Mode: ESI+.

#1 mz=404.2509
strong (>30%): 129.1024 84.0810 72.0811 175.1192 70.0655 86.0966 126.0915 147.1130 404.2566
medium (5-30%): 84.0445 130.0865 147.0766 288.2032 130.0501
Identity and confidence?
C17H34N5O6+; most likely C17H33N5O6 as [M+H]+. No structure assigned. A better scan would help confirm this. Confidence 0.84. Retention 19 s.
Peaks:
- 288.2032 C12H26N5O3+
- 175.1192 C6H15N4O2+
- 147.1130 C6H15N2O2+
- 147.0766 C5H11N2O3+
- 130.0865 C6H12NO2+
- 130.0501 C5H8NO3+
- 126.0915 C7H12NO+
- 86.0966 C5H12N+
- 84.0810 C5H10N+
- 84.0445 C4H6NO+
- 72.0811 C4H10N+
- 70.0655 C4H8N+

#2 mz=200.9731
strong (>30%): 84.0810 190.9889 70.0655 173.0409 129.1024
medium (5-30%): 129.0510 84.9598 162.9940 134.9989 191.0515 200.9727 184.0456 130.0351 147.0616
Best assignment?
Ion formula probably C7H2N2NaO2S+. Another ion of the same compound would help confirm this. Some main peaks are unassigned, so the spectrum may be mixed. Retention 13 s.

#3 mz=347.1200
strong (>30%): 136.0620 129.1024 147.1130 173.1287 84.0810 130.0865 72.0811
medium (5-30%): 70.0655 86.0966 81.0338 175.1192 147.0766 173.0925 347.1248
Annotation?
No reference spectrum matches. No formula scored well. Low-mass fragments fit 173.1287 C8H17N2O2+, 173.0925 C7H13N2O3+, 147.1130 C6H15N2O2+, 147.0766 C5H11N2O3+, 136.0620 C5H6N5+, 130.0865 C6H12NO2+, 86.0966 C5H12N+, 84.0810 C5H10N+, 81.0338 C5H5O+, 72.0811 C4H10N+, 70.0655 C4H8N+. Commonly read as 136.0620 (protonated adenine), 86.0966 (leucine or isoleucine immonium), 84.0810 (lysine or pipecolate immonium), though other structures fit. Retention 15 s.

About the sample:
Sample origin: Mus musculus
Mass spectrometer: Q Exactive
Study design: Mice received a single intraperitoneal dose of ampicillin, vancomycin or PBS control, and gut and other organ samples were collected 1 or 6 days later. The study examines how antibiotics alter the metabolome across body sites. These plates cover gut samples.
Material: jejunum
Method: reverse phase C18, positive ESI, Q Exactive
Extract: methanol-water (1:1)
Dataset: ABX 3D Mouse Plates 1-16
MassIVE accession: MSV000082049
